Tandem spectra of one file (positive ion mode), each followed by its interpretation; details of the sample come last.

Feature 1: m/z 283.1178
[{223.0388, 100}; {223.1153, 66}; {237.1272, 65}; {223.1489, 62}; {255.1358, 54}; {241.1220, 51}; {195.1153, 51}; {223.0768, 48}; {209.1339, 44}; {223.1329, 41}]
Ion formula probably C14H19O6+. A better scan would help confirm this. Retention time: 9.3 min.

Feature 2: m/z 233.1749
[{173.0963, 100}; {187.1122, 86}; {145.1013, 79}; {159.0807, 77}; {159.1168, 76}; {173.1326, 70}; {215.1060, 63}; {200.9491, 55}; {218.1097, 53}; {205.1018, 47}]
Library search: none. Formula: undetermined. Retention time: 9.6 min.

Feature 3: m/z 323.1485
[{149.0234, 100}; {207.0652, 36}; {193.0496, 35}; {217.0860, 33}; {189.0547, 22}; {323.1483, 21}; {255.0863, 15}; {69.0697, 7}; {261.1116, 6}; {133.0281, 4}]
Ion C17H23O6+, likely [M+H]+ of C17H22O6; structure open. Retention time: 10.8 min.
Annotated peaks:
  69.0697 C5H9+
  149.0234 C8H5O3+
  189.0547 C11H9O3+
  193.0496 C10H9O4+
  207.0652 C11H11O4+
  217.0860 C13H13O3+
  255.0863 C12H15O6+
  261.1116 C15H17O4+
  323.1483 C17H23O6+ precursor

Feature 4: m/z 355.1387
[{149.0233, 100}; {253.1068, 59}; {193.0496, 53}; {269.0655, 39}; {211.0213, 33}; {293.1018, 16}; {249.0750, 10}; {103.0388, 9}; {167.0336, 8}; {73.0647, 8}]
Ion C17H23O8+, likely [M+H]+ of C17H22O8; structure open. A better scan would help confirm this. Retention time: 11.0 min.
Annotated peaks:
  73.0647 C4H9O+
  103.0388 C4H7O3+
  149.0233 C8H5O3+
  167.0336 C8H7O4+
  193.0496 C10H9O4+
  249.0750 C13H13O5+
  253.1068 C13H17O5+
  269.0655 C12H13O7+
  293.1018 C15H17O6+

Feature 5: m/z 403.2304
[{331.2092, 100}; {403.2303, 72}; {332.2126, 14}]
Ion C18H36NaO8+, likely [M+Na]+ of C18H36O8; structure open. Retention time: 10.2 min.
Annotated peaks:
  331.2092 C15H32NaO6+
  403.2303 C18H36NaO8+ precursor
Possible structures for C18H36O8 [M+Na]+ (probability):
  CC(O)COC(C)COC(C)COC(C)COC(C)COCCC(=O)O: 0.30
  CCC(C)COCCOCCOCCOCCOCCOCCC(=O)O: 0.12
  CC(O)COC(C)COC(C)COC(C)COC(C)COC(C)C(=O)O (in silico): 0.03
  other: 0.55

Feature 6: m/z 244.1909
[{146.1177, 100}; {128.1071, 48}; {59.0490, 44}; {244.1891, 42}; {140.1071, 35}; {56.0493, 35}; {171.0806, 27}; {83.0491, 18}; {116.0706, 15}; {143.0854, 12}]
[M+H]+ of C13H25NO3; best candidate, uncertain: CC(C)(O)CON1C(C)(C)CC(=O)CC1(C)C. Retention time: 9.7 min.
Annotated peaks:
  56.0493 C3H6N+
  59.0490 C3H7O+
  83.0491 C5H7O+
  116.0706 C5H10NO2+
  128.1071 C7H14NO+
  140.1071 C8H14NO+
  146.1177 C7H16NO2+
  244.1891 C13H26NO3+ precursor
Possible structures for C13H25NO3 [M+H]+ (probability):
  CC(C)(O)CON1C(C)(C)CC(=O)CC1(C)C: 0.62
  CC(C)(O)CON1CCC(=O)C(C)(C)C1(C)C: 0.07
  other: 0.31

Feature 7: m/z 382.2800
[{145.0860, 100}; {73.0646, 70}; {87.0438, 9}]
Ion C18H40NO7+, likely [M+NH4]+ of C18H36O7; structure open. Retention time: 10.9 min.
Annotated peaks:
  73.0646 C4H9O+
  87.0438 C4H7O2+
  145.0860 C7H13O3+

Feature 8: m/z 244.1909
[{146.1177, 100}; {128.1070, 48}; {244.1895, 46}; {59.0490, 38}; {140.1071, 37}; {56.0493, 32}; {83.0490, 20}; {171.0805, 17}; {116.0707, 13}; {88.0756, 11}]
[M+H]+ of C13H25NO3; best candidate, uncertain: CC(C)(O)CON1C(C)(C)CC(=O)CC1(C)C. Retention time: 9.9 min.
Annotated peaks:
  56.0493 C3H6N+
  59.0490 C3H7O+
  83.0490 C5H7O+
  88.0756 C4H10NO+
  116.0707 C5H10NO2+
  128.1070 C7H14NO+
  140.1071 C8H14NO+
  146.1177 C7H16NO2+
  244.1895 C13H26NO3+ precursor
Possible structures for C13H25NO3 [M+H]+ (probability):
  CC(C)(O)CON1C(C)(C)CC(=O)CC1(C)C: 0.63
  CC(C)(O)CON1CCC(=O)C(C)(C)C1(C)C: 0.07
  other: 0.30

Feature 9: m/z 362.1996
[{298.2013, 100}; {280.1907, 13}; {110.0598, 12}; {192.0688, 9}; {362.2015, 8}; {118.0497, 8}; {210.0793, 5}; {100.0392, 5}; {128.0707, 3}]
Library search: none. Ranked ion formulas (unconfirmed): C17H32NO5S+ (81% of fragment height). The first would be C17H31NO5S as [M+H]+. If C17H32NO5S+: fragments: 298.2013 C16H28NO4+, 280.1907 C16H26NO3+, 210.0793 C7H16NO4S+, 192.0688 C7H14NO3S+, 118.0497 C4H8NO3+, 110.0598 C6H8NO+, 100.0392 C4H6NO2+. Retention time: 9.7 min.

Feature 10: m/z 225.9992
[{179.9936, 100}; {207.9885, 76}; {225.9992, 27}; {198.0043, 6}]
[M+H]+ of C9H7NO2S2, probably 2-(1,3-benzothiazol-2-ylsulfanyl)acetic acid, O=C(O)CSc1nc2ccccc2s1. Retention time: 10.4 min.
Annotated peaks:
  179.9936 C8H6NS2+
  198.0043 C8H8NOS2+
  207.9885 C9H6NOS2+
  225.9992 C9H8NO2S2+ precursor
Possible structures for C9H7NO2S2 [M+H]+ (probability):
  2-(1,3-benzothiazol-2-ylsulfanyl)acetic acid, O=C(O)CSc1nc2ccccc2s1: 0.79
  other: 0.21

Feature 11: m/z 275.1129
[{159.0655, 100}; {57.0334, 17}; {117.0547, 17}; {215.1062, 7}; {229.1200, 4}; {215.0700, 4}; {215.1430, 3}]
Ion formula probably C12H19O7+. Retention time: 9.8 min.
Annotated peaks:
  57.0334 C3H5O+
  117.0547 C5H9O3+
  159.0655 C7H11O4+
Possible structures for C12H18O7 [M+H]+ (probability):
  2,3-diacetyloxypropyl 4-oxopentanoate, CC(=O)CCC(=O)OCC(COC(C)=O)OC(C)=O: 0.09
  CC(=O)CCC(=O)OC(COC(C)=O)COC(C)=O (in silico): 0.08
  other: 0.83

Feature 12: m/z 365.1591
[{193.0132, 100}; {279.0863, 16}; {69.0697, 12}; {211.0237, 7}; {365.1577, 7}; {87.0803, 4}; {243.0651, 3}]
Ion formula probably C19H25O7+. Retention time: 11.0 min.
Annotated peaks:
  69.0697 C5H9+
  193.0132 C9H5O5+
  211.0237 C9H7O6+
  279.0863 C14H15O6+
  365.1577 C19H25O7+ precursor

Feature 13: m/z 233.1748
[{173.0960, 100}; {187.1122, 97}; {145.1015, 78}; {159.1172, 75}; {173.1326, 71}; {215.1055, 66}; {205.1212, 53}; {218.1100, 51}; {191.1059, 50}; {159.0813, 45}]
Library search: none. Formula: undetermined. Retention time: 9.4 min.

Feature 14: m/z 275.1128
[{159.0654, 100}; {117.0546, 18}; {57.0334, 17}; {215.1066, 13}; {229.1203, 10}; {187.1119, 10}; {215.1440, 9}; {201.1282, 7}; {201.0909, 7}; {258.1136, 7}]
Ion formula probably C12H19O7+. Retention time: 9.8 min.
Annotated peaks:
  57.0334 C3H5O+
  117.0546 C5H9O3+
  159.0654 C7H11O4+
Possible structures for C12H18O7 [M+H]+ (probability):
  2,3-diacetyloxypropyl 4-oxopentanoate, CC(=O)CCC(=O)OCC(COC(C)=O)OC(C)=O: 0.09
  CC(=O)CCC(=O)OC(COC(C)=O)COC(C)=O (in silico): 0.08
  other: 0.83

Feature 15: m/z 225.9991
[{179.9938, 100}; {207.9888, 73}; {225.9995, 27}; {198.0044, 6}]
[M+H]+ of C9H7NO2S2, probably 2-(1,3-benzothiazol-2-ylsulfanyl)acetic acid, O=C(O)CSc1nc2ccccc2s1. Retention time: 10.6 min.
Annotated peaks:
  179.9938 C8H6NS2+
  198.0044 C8H8NOS2+
  207.9888 C9H6NOS2+
  225.9995 C9H8NO2S2+ precursor
Possible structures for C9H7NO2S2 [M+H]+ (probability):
  2-(1,3-benzothiazol-2-ylsulfanyl)acetic acid, O=C(O)CSc1nc2ccccc2s1: 0.79
  other: 0.21

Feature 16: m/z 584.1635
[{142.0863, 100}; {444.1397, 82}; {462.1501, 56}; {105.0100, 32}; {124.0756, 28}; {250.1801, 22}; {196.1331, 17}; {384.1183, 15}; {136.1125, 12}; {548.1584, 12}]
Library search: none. Formula: undetermined. Fragments with one fitting formula: 142.0863 C7H12NO2+, 136.1125 C9H14N+, 124.0756 C7H10NO+. Retention time: 10.5 min.

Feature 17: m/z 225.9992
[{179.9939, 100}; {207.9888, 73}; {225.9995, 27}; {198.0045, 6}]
[M+H]+ of C9H7NO2S2, probably 2-(1,3-benzothiazol-2-ylsulfanyl)acetic acid, O=C(O)CSc1nc2ccccc2s1. Likely class: Benzothiazoles. Retention time: 10.6 min.
Annotated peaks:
  179.9939 C8H6NS2+
  198.0045 C8H8NOS2+
  207.9888 C9H6NOS2+
  225.9995 C9H8NO2S2+ precursor
Possible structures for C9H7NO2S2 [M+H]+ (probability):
  2-(1,3-benzothiazol-2-ylsulfanyl)acetic acid, O=C(O)CSc1nc2ccccc2s1: 0.79
  other: 0.21

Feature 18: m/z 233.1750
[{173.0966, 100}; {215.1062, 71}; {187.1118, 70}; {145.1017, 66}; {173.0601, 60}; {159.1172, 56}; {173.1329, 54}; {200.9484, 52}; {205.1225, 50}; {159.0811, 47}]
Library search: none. Formula: undetermined. Retention time: 9.6 min.

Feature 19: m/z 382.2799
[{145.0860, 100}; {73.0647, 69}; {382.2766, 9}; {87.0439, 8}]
Ion C18H40NO7+, likely [M+NH4]+ of C18H36O7; structure open. Retention time: 10.7 min.
Annotated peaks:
  73.0647 C4H9O+
  87.0439 C4H7O2+
  145.0860 C7H13O3+
  382.2766 C18H40NO7+ precursor

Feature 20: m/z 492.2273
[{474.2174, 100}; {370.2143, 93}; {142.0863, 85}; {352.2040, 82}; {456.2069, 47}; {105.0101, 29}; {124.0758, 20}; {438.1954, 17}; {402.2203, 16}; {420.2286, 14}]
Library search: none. Formula: undetermined. Precursor loses H2O to 474.2174, 2 H2O to 456.2069, 3 H2O to 438.1954. Fragments with one fitting formula: 142.0863 C7H12NO2+, 124.0758 C7H10NO+. Retention time: 9.4 min.

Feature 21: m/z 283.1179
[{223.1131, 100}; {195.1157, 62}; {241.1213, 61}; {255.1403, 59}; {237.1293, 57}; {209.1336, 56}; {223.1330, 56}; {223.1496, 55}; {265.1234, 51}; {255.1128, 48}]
Ion formula probably C14H19O6+. A better scan would help confirm this. Retention time: 9.5 min.

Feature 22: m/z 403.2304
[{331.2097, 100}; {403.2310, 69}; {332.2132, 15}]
Ion C18H36NaO8+, likely [M+Na]+ of C18H36O8; structure open. Retention time: 10.3 min.
Annotated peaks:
  331.2097 C15H32NaO6+
  403.2310 C18H36NaO8+ precursor
Possible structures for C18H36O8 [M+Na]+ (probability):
  CC(O)COC(C)COC(C)COC(C)COC(C)COCCC(=O)O: 0.30
  CCC(C)COCCOCCOCCOCCOCCOCCC(=O)O: 0.12
  CC(O)COC(C)COC(C)COC(C)COC(C)COC(C)C(=O)O (in silico): 0.03
  other: 0.55

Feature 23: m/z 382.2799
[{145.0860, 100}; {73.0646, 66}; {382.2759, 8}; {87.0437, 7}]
Ion C18H40NO7+, likely [M+NH4]+ of C18H36O7; structure open. Retention time: 10.8 min.
Annotated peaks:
  73.0646 C4H9O+
  87.0437 C4H7O2+
  145.0860 C7H13O3+
  382.2759 C18H40NO7+ precursor

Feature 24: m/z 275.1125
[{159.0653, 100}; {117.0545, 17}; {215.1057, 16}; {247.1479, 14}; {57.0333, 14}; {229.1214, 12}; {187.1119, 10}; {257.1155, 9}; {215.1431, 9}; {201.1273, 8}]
Ion formula probably C12H19O7+. Retention time: 9.5 min.
Annotated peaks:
  57.0333 C3H5O+
  117.0545 C5H9O3+
  159.0653 C7H11O4+
Possible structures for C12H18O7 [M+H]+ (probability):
  2,3-diacetyloxypropyl 4-oxopentanoate, CC(=O)CCC(=O)OCC(COC(C)=O)OC(C)=O: 0.09
  CC(=O)CCC(=O)OC(COC(C)=O)COC(C)=O (in silico): 0.08
  other: 0.83

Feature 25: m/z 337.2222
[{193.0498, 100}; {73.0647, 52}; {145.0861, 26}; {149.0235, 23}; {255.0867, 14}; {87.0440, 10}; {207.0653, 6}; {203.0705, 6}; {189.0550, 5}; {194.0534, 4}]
The ion is C16H33O7+. A better scan would help confirm this. Retention time: 10.8 min.

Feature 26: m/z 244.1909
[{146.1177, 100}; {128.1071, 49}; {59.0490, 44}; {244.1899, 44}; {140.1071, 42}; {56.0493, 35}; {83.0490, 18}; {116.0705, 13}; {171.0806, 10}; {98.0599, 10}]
[M+H]+ of C13H25NO3; best candidate, uncertain: CC(C)(O)CON1C(C)(C)CC(=O)CC1(C)C. Retention time: 9.9 min.
Annotated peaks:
  56.0493 C3H6N+
  59.0490 C3H7O+
  83.0490 C5H7O+
  98.0599 C5H8NO+
  116.0705 C5H10NO2+
  128.1071 C7H14NO+
  140.1071 C8H14NO+
  146.1177 C7H16NO2+
  244.1899 C13H26NO3+ precursor
Possible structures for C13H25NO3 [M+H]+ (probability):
  CC(C)(O)CON1C(C)(C)CC(=O)CC1(C)C: 0.63
  CC(C)(O)CON1CCC(=O)C(C)(C)C1(C)C: 0.07
  other: 0.30

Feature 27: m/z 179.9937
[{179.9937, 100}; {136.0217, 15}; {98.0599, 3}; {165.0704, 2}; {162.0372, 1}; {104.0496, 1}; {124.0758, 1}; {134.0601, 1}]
Ion formula probably C8H6NS2+. Possibly formed in the source. Retention time: 10.5 min.
Annotated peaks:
  104.0496 C7H6N+
  136.0217 C7H6NS+
  179.9937 C8H6NS2+ precursor

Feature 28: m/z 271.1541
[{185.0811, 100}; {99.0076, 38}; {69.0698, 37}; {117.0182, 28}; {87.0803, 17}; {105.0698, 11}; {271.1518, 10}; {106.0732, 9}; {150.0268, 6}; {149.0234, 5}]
Ion formula probably C14H23O5+. Retention time: 9.9 min.
Annotated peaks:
  69.0698 C5H9+
  87.0803 C5H11O+
  99.0076 C4H3O3+
  105.0698 C8H9+
  117.0182 C4H5O4+
  149.0234 C8H5O3+
  185.0811 C9H13O4+
  271.1518 C14H23O5+ precursor

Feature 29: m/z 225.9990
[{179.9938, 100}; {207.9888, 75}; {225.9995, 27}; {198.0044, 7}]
[M+H]+ of C9H7NO2S2, probably 2-(1,3-benzothiazol-2-ylsulfanyl)acetic acid, O=C(O)CSc1nc2ccccc2s1. Retention time: 10.5 min.
Annotated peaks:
  179.9938 C8H6NS2+
  198.0044 C8H8NOS2+
  207.9888 C9H6NOS2+
  225.9995 C9H8NO2S2+ precursor
Possible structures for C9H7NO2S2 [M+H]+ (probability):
  2-(1,3-benzothiazol-2-ylsulfanyl)acetic acid, O=C(O)CSc1nc2ccccc2s1: 0.79
  other: 0.21

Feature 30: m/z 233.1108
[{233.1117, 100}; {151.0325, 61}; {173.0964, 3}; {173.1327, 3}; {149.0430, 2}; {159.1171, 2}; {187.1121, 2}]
[M+H]+ of C13H16N2S; a weak lead is N-Cyclohexyl-1,3-benzothiazol-2-amine, c1ccc2sc(NC3CCCCC3)nc2c1 or something close to it. A better scan would help confirm this. Retention time: 10.4 min.
Annotated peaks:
  151.0325 C7H7N2S+
  173.1327 C13H17+
  233.1117 C13H17N2S+ precursor
Possible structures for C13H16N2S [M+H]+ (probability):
  N-Cyclohexyl-1,3-benzothiazol-2-amine, c1ccc2sc(NC3CCCCC3)nc2c1: 0.31
  3-cyclohexyl-1H-benzimidazole-2-thione, S=c1[nH]c2ccccc2n1C1CCCCC1: 0.03
  other: 0.66

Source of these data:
Source given for the study: environmental samples
Acquired on: Q Exactive
Study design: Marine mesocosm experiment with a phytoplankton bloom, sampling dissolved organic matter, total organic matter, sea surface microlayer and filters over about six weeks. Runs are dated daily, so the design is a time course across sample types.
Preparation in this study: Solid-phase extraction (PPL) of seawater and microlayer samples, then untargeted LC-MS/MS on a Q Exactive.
Setting: seaspray mesocosm
Material: total organic matter
Extract: solid-phase extraction (PPL)
Data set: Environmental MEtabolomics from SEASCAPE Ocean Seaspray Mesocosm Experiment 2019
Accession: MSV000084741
